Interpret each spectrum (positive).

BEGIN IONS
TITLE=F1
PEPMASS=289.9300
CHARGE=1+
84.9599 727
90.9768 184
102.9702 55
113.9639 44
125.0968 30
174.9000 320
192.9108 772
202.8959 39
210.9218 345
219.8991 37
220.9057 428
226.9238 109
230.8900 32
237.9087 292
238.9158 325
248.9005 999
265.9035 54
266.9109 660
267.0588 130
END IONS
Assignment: Reads as inorganic or metal-containing ion. (p = 0.80). Retention 478 s.

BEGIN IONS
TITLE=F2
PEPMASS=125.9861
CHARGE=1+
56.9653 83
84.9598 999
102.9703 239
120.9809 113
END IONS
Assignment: Reads as calcium adduct ion (CaC3H4NO2+). (p = 0.65). Retention 478 s.

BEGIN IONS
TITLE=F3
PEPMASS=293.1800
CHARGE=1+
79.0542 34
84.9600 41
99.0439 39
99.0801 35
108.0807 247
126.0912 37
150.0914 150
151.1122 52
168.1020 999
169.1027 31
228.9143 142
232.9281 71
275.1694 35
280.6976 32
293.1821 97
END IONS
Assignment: By mass alone: 108.0807 C7H10N+. Formula candidates: C11H25N4O5+ (score 0.35, explains 73%). Retention 488 s.

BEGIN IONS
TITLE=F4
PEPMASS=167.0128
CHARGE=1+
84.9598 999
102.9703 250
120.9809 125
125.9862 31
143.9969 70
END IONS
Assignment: Reads as inorganic or metal-containing ion. (p = 0.80). Retention 486 s.

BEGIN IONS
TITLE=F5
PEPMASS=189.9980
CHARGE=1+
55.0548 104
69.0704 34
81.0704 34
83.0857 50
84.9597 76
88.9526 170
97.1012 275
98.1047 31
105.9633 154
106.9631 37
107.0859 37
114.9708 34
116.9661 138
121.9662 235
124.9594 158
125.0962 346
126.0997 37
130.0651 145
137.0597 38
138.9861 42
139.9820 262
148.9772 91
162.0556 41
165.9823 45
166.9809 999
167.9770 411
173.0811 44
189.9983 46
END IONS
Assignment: Reads as inorganic or metal-containing ion. (p = 0.80). Retention 483 s.

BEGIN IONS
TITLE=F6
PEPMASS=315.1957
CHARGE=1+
81.0702 32
84.9600 141
95.0857 44 C7H11+
107.0856 37
109.1010 35
147.0803 114 C10H11O+
171.0819 31
187.1118 999 C13H15O+
188.1152 38
199.1116 45 C14H15O+
212.9212 44
213.1288 33
214.9173 87
224.9205 40
227.1443 40
232.9273 228
250.9006 192
250.9389 187
268.9112 218
269.1894 120 C19H25O+ (CH2O2 lost)
315.1955 783 precursor
END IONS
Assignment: [M+H]+ of C20H26O3; a weak lead is CC(C)c1ccc2c(c1)C(=O)CC1C(C)(C(=O)O)CCCC21C or something close to it. Likely class: Prenol lipids. (p = 0.59). Retention 479 s.
Chance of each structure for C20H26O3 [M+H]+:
- CC(C)c1ccc2c(c1)C(=O)CC1C(C)(C(=O)O)CCCC21C (0.45)
- something else (0.55)

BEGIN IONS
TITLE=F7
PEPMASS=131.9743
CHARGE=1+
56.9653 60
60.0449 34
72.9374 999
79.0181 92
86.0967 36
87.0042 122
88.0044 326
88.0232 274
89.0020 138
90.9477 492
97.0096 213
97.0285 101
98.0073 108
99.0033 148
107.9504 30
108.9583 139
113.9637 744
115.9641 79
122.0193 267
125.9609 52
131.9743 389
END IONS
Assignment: Reads as iron adduct ion (FeC2H6NO2+). (p = 0.97). Retention 487 s.

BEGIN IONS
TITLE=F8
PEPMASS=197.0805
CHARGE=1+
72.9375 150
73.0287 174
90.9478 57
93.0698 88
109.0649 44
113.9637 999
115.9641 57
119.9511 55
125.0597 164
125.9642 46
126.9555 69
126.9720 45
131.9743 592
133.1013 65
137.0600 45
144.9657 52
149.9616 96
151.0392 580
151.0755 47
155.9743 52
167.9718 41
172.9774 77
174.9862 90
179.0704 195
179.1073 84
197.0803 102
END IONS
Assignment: Tentative composition C10H13O4+. Some main peaks are unassigned, so the spectrum may be mixed. Retention 484 s.

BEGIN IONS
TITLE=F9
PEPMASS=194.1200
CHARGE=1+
58.0656 145 C3H8N+
89.0599 50
105.0701 21 C8H9+ (C3H7NO2 lost)
107.0492 21 C7H7O+ (C4H9NO lost)
109.9586 37
111.9686 50
129.9789 25
133.0647 26 C9H9O+ (C2H7NO lost)
135.0441 491 C8H7O2+ (C3H9N lost)
141.9706 62
142.9784 74
149.0597 21 C9H9O2+ (C2H7N lost)
170.9729 145
177.0548 21
194.1176 999 precursor
END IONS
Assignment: C11H16NO2+; most likely C11H15NO2 as [M+H]+. No structure assigned. (p = 0.80). Retention 485 s.
Chance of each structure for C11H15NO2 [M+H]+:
- Butyl 4-aminobenzoate, CCCCOC(=O)c1ccc(N)cc1 (0.20)
- pentyl pyridine-4-carboxylate, CCCCCOC(=O)c1ccncc1 (0.04)
- something else (0.76)

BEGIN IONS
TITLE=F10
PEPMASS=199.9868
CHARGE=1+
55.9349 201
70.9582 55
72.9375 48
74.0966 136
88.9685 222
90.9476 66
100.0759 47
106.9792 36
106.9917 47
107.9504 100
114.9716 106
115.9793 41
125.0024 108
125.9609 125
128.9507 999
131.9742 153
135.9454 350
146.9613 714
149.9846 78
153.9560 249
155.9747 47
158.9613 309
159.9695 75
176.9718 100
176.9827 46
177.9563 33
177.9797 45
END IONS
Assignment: Reads as inorganic or metal-containing ion. (p = 0.80). Retention 481 s.

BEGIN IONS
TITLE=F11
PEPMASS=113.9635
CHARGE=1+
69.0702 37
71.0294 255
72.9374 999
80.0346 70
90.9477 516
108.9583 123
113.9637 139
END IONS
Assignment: Reads as iron adduct ion (FeC2H4NO+). (p = 0.97). Retention 480 s.

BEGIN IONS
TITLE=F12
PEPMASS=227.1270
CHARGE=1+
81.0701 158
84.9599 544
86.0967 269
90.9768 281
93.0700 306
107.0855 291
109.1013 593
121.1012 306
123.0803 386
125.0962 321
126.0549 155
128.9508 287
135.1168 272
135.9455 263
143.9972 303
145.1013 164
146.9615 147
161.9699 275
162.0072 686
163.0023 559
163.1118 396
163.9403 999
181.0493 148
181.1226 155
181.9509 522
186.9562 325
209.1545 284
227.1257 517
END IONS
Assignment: Losses from the precursor: CH2O2 to 181.1226, CH2O2 + H2O to 163.1118, C6H10O4 to 81.0701. By mass alone: 135.1168 C10H15+, 109.1013 C8H13+, 107.0855 C8H11+, 93.0700 C7H9+, 86.0967 C5H12N+, 81.0701 C6H9+. Often a marker: 86.0967 (leucine or isoleucine immonium); isomers are possible. Retention 486 s.

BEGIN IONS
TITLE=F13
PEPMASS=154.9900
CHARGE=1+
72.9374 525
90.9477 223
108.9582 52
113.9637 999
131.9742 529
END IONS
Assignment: Reads as inorganic or metal-containing ion. (p = 0.80). Retention 481 s.

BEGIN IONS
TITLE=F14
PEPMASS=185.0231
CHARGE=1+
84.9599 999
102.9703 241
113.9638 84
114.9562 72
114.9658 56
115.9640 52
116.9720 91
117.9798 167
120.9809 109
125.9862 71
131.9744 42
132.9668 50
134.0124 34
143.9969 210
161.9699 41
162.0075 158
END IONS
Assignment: Reads as inorganic or metal-containing ion. (p = 0.80). Retention 484 s.

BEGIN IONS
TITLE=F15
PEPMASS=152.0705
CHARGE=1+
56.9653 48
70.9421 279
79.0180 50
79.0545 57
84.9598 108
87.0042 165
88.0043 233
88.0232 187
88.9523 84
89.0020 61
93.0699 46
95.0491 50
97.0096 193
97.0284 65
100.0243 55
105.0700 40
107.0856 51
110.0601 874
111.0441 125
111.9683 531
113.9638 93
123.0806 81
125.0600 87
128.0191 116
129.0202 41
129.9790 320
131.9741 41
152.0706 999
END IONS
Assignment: C8H10NO2+; most likely C8H9NO2 as [M+H]+. No structure assigned. Some main peaks are unassigned, so the spectrum may be mixed. Retention 482 s.

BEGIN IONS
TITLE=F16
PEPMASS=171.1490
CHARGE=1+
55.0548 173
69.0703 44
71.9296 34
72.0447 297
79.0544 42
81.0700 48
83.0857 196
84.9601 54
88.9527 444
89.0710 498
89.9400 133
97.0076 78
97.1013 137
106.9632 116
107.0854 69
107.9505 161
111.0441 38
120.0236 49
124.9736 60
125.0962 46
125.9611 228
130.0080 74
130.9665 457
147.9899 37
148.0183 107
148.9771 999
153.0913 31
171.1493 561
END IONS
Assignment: C9H19N2O+; most likely C9H18N2O as [M+H]+. No structure assigned. Some main peaks are unassigned, so the spectrum may be mixed. Retention 483 s.

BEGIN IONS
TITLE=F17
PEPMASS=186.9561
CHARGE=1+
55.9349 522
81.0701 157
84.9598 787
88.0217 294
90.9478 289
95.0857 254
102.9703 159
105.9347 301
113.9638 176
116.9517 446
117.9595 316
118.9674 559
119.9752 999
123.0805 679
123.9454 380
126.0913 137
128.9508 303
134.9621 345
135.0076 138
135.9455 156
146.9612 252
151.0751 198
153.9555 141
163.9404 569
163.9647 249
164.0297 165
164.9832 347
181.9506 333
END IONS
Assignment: Reads as inorganic or metal-containing ion. (p = 0.80). Retention 477 s.

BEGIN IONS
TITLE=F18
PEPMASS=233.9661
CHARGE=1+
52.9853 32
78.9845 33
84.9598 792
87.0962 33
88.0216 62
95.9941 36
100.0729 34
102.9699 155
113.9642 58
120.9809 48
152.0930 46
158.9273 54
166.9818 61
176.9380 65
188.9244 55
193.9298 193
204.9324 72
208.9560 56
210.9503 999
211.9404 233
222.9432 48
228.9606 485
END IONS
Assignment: Reads as inorganic or metal-containing ion. (p = 0.80). Retention 481 s.

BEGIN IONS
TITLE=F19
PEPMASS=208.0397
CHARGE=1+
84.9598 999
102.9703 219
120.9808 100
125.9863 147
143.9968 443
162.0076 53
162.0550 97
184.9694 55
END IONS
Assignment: Reads as calcium adduct ion (CaC7H10N3O2+). (p = 0.80). Retention 489 s.

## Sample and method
Organism or sample type: Homo sapiens
Acquired on: Q Exactive
Study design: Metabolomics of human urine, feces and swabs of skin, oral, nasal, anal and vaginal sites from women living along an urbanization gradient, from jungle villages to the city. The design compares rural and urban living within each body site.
Material: feces
Extract: ethanol-water (9:1)
Method: C18 positive ESI, Q Exactive
Clinical group: healthy
Project: Amerindians UrbanizationGradient
Tags: feces, urine, skin, urban
